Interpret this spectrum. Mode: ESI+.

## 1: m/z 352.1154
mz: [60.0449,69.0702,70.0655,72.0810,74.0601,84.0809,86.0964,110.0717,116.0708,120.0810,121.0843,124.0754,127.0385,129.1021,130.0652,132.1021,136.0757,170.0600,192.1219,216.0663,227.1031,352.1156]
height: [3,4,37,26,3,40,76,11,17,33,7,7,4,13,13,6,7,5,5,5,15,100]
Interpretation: Fragments with one fitting formula: 130.0652 C9H8N+, 129.1021 C6H13N2O+, 120.0810 C8H10N+, 116.0708 C5H10NO2+, 86.0964 C5H12N+, 84.0809 C5H10N+, 72.0810 C4H10N+, 70.0655 C4H8N+. No formula scored well. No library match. It comes off at 186 s.

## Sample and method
Organism or sample type: Homo sapiens
Instrument: Q Exactive
Study design: Human stool samples from people with inflammatory bowel disease were analysed by untargeted LC-MS/MS in positive mode. The set includes solvent blanks, washes, standard mixes and a QC.
Preparation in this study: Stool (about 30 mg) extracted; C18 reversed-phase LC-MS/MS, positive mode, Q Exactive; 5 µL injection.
Material: feces
Clinical group: inflammatory bowel disease
Method: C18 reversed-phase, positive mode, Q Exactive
Data set: SEED - Hyperbaric
MassIVE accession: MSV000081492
